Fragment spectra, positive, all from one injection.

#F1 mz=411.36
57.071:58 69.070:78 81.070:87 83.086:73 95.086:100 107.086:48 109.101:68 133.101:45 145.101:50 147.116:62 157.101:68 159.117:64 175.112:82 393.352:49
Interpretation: By mass alone: 157.101 C12H13+, 109.101 C8H13+, 107.086 C8H11+, 95.086 C7H11+, 83.086 C6H11+, 81.070 C6H9+, 69.070 C5H9+, 57.071 C4H9+. Formula: undetermined. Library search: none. It comes off at 8.8 min.

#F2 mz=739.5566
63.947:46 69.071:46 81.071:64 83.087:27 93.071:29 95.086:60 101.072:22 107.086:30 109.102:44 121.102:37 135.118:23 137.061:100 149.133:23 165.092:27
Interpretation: By mass alone: 165.092 C10H13O2+, 149.133 C11H17+, 137.061 C8H9O2+, 109.102 C8H13+, 107.086 C8H11+, 101.072 C4H9N2O+, 95.086 C7H11+. Formula: undetermined. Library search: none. It comes off at 8.8 min.

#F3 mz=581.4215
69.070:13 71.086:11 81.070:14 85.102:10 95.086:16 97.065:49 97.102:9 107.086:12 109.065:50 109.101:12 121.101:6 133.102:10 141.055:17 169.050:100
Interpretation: By mass alone: 141.055 C7H9O3+, 109.101 C8H13+, 109.065 C7H9O+, 107.086 C8H11+, 97.102 C7H13+, 97.065 C6H9O+, 95.086 C7H11+, 85.102 C6H13+, 81.070 C6H9+, 71.086 C5H11+, 69.070 C5H9+. Formula: undetermined. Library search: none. It comes off at 8.9 min.

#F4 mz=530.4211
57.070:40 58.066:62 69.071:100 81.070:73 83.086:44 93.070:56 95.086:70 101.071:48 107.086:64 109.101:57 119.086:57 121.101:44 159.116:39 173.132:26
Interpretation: By mass alone: 173.132 C13H17+, 119.086 C9H11+, 109.101 C8H13+, 107.086 C8H11+, 101.071 C4H9N2O+, 95.086 C7H11+, 93.070 C7H9+, 83.086 C6H11+, 81.070 C6H9+, 69.071 C5H9+, 58.066 C3H8N+, 57.070 C4H9+. Formula: undetermined. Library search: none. It comes off at 8.9 min.

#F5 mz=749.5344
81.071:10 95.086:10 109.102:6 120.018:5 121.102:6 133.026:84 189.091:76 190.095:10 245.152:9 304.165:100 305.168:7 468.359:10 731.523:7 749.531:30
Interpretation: By mass alone: 109.102 C8H13+, 95.086 C7H11+, 81.071 C6H9+. Formula: undetermined. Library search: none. It comes off at 8.9 min.

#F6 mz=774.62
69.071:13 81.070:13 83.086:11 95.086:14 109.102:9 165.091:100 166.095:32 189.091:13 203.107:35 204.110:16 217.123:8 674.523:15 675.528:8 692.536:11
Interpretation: By mass alone: 109.102 C8H13+, 95.086 C7H11+, 83.086 C6H11+, 81.070 C6H9+, 69.071 C5H9+. Formula: undetermined. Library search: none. It comes off at 8.9 min.

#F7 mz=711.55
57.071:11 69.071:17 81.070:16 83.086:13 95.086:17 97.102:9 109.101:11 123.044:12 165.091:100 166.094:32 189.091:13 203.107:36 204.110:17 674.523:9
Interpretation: By mass alone: 123.044 C7H7O2+, 109.101 C8H13+, 97.102 C7H13+, 95.086 C7H11+, 83.086 C6H11+, 81.070 C6H9+, 69.071 C5H9+, 57.071 C4H9+. Formula: undetermined. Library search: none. It comes off at 8.9 min.

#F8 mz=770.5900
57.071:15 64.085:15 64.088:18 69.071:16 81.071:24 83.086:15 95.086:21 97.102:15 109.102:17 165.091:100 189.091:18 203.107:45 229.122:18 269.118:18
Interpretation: By mass alone: 109.102 C8H13+, 97.102 C7H13+, 95.086 C7H11+, 83.086 C6H11+, 81.071 C6H9+, 69.071 C5H9+, 57.071 C4H9+. Formula: undetermined. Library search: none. It comes off at 8.9 min.

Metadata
Species: Euphorbiaceae
MS platform: Q-Exactive Plus
Preparation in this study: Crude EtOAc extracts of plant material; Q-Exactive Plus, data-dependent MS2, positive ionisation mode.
Sample metadata: material: plant crude extract; method: Q-Exactive Plus, ddMS2, positive mode; extract: ethyl acetate; setting: New Caledonia
Study: New Caledonian Euphorbiaceae part1
Tags: euphorbiaceae, new-caledonia
MassIVE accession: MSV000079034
